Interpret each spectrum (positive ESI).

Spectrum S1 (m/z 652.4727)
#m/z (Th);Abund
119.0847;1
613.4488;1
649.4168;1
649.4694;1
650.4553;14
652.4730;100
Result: Ion formula probably C34H69NO8P+. The selected precursor is its M+2 isotope peak. It comes off at 539 s.

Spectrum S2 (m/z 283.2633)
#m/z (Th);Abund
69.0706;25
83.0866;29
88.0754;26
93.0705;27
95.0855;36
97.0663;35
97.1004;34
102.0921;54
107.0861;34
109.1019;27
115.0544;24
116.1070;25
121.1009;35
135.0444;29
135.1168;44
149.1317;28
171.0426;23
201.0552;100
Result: Ion formula C18H35O2+; adduct and structure open. It comes off at 541 s.

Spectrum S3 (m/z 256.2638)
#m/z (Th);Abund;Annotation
81.0681;2;
83.0865;6;C6H11+
84.0814;12;C5H10N+
95.0814;2;
96.0841;2;
97.0996;2;
98.0979;3;
238.2522;11;C16H32N+ loss of H2O
239.2553;1;
256.2637;100;C16H34NO+ precursor
Result: C16H34NO+; most likely C16H33NO as [M+H]+. No structure assigned. A better scan would help confirm this. It comes off at 550 s.

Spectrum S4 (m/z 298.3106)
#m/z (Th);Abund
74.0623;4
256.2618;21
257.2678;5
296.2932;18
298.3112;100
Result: Ion formula C19H40NO+; adduct and structure open. A better scan would help confirm this. It comes off at 553 s.

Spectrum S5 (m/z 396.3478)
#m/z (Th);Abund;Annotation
90.0920;11;C4H12NO+
114.0912;85;C6H12NO+
115.0946;6;
132.1022;100;C6H14NO2+
133.1056;7;
206.0971;20;
Result: A weak lead: FA 18:1 amide of leucine, C24H45NO3, [M+H]+. It comes off at 553 s.

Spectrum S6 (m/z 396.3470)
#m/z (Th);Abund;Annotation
72.0806;5;C4H10N+
90.0912;8;C4H12NO+
114.0907;82;C6H12NO+
115.0949;9;
132.1021;100;C6H14NO2+
133.1051;6;
135.1172;3;
206.0955;11;
Result: A weak lead: FA 18:1 amide of leucine, C24H45NO3, [M+H]+. It comes off at 554 s.

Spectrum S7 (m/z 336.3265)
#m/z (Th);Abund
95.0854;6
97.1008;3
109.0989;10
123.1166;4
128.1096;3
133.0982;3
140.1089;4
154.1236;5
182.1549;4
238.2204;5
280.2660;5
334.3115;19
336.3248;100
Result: Ion formula probably C22H42NO+. It comes off at 557 s.

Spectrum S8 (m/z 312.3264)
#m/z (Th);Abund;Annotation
116.1090;3;
144.1404;3;
256.2643;86;C16H34NO+ loss of C4H8
257.2638;8;
310.3121;10;
312.3265;100;C20H42NO+ precursor
Result: Ion formula C20H42NO+; adduct and structure open. A better scan would help confirm this. It comes off at 558 s.

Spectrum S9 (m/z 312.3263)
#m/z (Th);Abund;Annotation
72.0452;10;C3H6NO+
88.0728;4;
107.0854;4;C8H11+
112.0785;4;
189.0449;5;
256.2639;51;C16H34NO+ loss of C4H8
257.2676;11;
310.3099;17;
312.3255;100;C20H42NO+ precursor
Result: [M+H]+ of C20H41NO; a weak lead is N-ethyloctadecanamide, CCCCCCCCCCCCCCCCCC(=O)NCC or something close to it. Class: Fatty Acyls. It comes off at 559 s.

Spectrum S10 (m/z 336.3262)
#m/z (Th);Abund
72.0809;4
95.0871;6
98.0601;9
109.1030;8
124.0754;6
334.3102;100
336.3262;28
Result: Ion formula probably C22H42NO+. It comes off at 559 s.

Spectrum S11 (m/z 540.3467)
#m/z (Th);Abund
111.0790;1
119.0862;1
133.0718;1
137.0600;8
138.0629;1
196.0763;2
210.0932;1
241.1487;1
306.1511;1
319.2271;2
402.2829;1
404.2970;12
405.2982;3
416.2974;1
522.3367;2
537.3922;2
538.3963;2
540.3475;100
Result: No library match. Candidate ion formulas, none certain: C28H50N3O5S+ (score 0.43, explains 77%). Precursor loses H2O to 522.3367. By mass alone: 137.0600 C8H9O2+. It comes off at 561 s.

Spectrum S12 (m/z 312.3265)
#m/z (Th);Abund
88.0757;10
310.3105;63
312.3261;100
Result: C20H42NO+; most likely C20H41NO as [M+H]+. No structure assigned. It comes off at 564 s.

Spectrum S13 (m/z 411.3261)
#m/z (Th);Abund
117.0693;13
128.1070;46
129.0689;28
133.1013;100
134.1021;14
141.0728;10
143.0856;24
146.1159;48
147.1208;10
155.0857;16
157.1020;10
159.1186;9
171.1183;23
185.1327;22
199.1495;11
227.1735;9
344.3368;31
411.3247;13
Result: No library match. No confident formula. By mass alone: 155.0857 C12H11+, 143.0856 C11H11+, 133.1013 C10H13+, 128.1070 C7H14NO+, 117.0693 C9H9+. It comes off at 564 s.

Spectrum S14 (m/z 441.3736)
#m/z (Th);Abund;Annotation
95.0854;2;C7H11+
109.1012;3;C8H13+
121.1016;2;C9H13+
135.1168;6;C10H15+
149.0958;5;C10H13O+
161.1065;2;
175.1487;2;C13H19+
177.1644;4;C13H21+
189.1635;4;C14H21+
191.1801;5;C14H23+
205.1951;3;C15H25+
215.1798;3;C16H23+
233.1902;7;C16H25O+
235.1699;2;C15H23O2+
287.2368;18;C20H31O+
288.2400;4;
423.3634;3;C30H47O+ loss of H2O
441.3730;100;C30H49O2+ precursor
Result: Likely 11-oxo-alpha-amyrin, CC1CCC2(C)CCC3(C)C(=CC(=O)C4C5(C)CCC(O)C(C)(C)C5CCC43C)C2C1C (C30H48O2, [M+H]+). Class: Prenol lipids. It comes off at 566 s.
Structure candidates for C30H48O2 [M+H]+, most likely first: 11-oxo-alpha-amyrin, CC1CCC2(C)CCC3(C)C(=CC(=O)C4C5(C)CCC(O)C(C)(C)C5CCC43C)C2C1C, p=0.72 | 11-oxo-beta-amyrin, CC1(C)CCC2(C)CCC3(C)C(=CC(=O)C4C5(C)CCC(O)C(C)(C)C5CCC43C)C2C1, p=0.16 | something else, p=0.12

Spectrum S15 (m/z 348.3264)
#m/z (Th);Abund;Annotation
69.0705;5;C5H9+
84.0811;4;C5H10N+
86.0967;20;C5H12N+
95.0858;5;C7H11+
109.1011;4;C8H13+
112.0756;59;C6H10NO+
113.0789;4;
140.1068;8;C8H14NO+
154.1233;17;C9H16NO+
168.1383;11;C10H18NO+
182.1537;10;C11H20NO+
196.1699;7;C12H22NO+
210.1839;5;
224.2024;5;
238.2158;7;C15H28NO+
252.2318;5;C16H30NO+ loss of C7H12
346.3105;84;
348.3265;100;C23H42NO+ precursor
Result: Ion formula C23H42NO+; adduct and structure open. It comes off at 567 s.

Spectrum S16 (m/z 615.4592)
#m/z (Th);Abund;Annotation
119.0855;5;C9H11+
135.1172;3;C10H15+
235.1323;4;C14H19O3+
278.2208;3;
319.2260;3;C20H31O3+
321.2419;3;C20H33O3+
332.1862;4;
333.2028;19;C18H30NaO4+
334.2049;4;
335.2186;29;C18H32NaO4+
336.2256;6;
337.2351;20;C18H34NaO4+
338.2397;4;
378.2437;3;
599.4579;5;
612.4235;4;
613.4422;49;
615.4606;100;C36H64NaO6+ precursor
Result: Ion formula probably C36H64NaO6+. This spectrum alone may not be enough to confirm it. It comes off at 569 s.

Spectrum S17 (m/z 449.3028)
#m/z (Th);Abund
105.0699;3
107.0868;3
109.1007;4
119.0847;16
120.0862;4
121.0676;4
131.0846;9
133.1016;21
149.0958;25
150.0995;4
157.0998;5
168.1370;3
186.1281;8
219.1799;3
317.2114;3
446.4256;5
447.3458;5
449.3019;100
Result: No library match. No confident formula. By mass alone: 149.0958 C10H13O+, 133.1016 C10H13+, 109.1007 C8H13+, 105.0699 C8H9+. It comes off at 571 s.

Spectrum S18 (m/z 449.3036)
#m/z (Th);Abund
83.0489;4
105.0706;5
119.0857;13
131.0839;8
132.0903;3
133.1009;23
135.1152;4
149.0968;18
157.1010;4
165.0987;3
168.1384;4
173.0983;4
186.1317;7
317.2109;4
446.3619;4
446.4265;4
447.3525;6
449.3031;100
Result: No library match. No confident formula. By mass alone: 168.1384 C10H18NO+, 157.1010 C12H13+, 133.1009 C10H13+, 119.0857 C9H11+, 83.0489 C5H7O+. It comes off at 572 s.

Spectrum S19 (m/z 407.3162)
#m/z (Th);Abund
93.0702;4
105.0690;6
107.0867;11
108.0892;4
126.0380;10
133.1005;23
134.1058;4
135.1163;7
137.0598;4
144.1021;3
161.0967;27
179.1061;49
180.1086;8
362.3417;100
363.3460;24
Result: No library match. No confident formula. By mass alone: 135.1163 C10H15+, 133.1005 C10H13+. It comes off at 577 s.

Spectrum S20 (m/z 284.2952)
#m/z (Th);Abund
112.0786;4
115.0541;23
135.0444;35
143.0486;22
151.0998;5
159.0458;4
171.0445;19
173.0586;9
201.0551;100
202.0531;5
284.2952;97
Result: Ion formula C18H38NO+; adduct and structure open. A better scan would help confirm this. Much of the strong signal is not assigned to this ion. It comes off at 581 s.

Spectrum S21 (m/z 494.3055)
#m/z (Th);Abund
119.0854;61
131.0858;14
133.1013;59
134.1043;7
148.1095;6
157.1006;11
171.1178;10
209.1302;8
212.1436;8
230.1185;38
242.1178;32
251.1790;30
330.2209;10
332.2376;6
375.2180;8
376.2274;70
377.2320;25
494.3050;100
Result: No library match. No confident formula. By mass alone: 157.1006 C12H13+, 133.1013 C10H13+, 131.0858 C10H11+, 119.0854 C9H11+. It comes off at 582 s.

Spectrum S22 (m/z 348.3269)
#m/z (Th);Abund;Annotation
81.0331;1;C5H5O+
81.0708;2;C6H9+
83.0854;1;C6H11+
86.0968;2;C5H12N+
95.0853;3;C7H11+
97.0993;1;
98.0585;2;
109.1011;2;C8H13+
112.0752;6;C6H10NO+
126.0902;1;
138.0921;3;C8H12NO+
140.1062;2;C8H14NO+
166.1228;2;C10H16NO+
168.1396;3;
263.2369;1;C18H31O+ loss of C5H11N
280.2629;8;C18H34NO+ loss of C5H8
281.2672;2;
348.3258;100;C23H42NO+ precursor
Result: Ion formula probably C23H42NO+. It comes off at 584 s.

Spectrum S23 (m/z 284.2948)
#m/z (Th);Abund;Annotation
69.0703;1;C5H9+
70.0656;2;C4H8N+
81.0700;1;C6H9+
83.0856;2;C6H11+
84.0808;7;C5H10N+
97.1016;2;C7H13+
98.0968;2;C6H12N+
115.0542;2;
135.0440;3;
143.0502;3;
171.0451;3;
173.0626;1;
201.0538;11;
202.0567;1;
224.2378;1;C15H30N+ loss of C3H8O
266.2841;12;C18H36N+ loss of H2O
267.2861;3;
284.2952;100;C18H38NO+ precursor
Result: C18H38NO+; most likely C18H37NO as [M+H]+. No structure assigned. It comes off at 585 s.

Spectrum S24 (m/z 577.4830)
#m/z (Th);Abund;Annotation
95.0853;16;C7H11+
107.0854;17;C8H11+
109.1009;21;C8H13+
121.1006;29;C9H13+
125.0947;17;
133.1001;22;
135.1173;41;C10H15+
147.1165;17;C11H15+
149.1323;29;C11H17+
151.1123;21;C10H15O+
161.1321;19;C12H17+
165.1267;16;C11H17O+
247.2422;24;C18H31+
249.2206;18;C17H29O+
265.2529;38;C18H33O+
277.2155;100;C18H29O2+
278.2204;18;
295.2265;51;C18H31O3+
Result: Ion formula probably C36H65O5+. It comes off at 590 s.

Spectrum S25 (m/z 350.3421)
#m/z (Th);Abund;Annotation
69.0709;2;
86.0967;5;C5H12N+
112.0759;16;C6H10NO+
113.0788;1;
140.1069;2;C8H14NO+
154.1221;5;C9H16NO+
168.1385;3;C10H18NO+
182.1533;3;C11H20NO+
196.1698;1;C12H22NO+
210.1872;1;
224.2026;1;
238.2174;1;C15H28NO+
252.2321;1;C16H30NO+ loss of C7H14
266.2457;1;
294.2793;1;C19H36NO+ loss of C4H8
308.2980;1;
348.3267;1;
350.3419;100;C23H44NO+ precursor
Result: Probably FA 18:1 amide of piperidine, C23H43NO, as [M+H]+. It comes off at 591 s.

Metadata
Source given for the study: food metagenome
Mass spectrometer: maXis
Method: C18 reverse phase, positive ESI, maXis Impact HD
Extract: ethanol-water
Material: food
Title: GFOP - Food - Plate1-26;28
Keywords: Food, Global FoodOmics, GFOP, Beverage
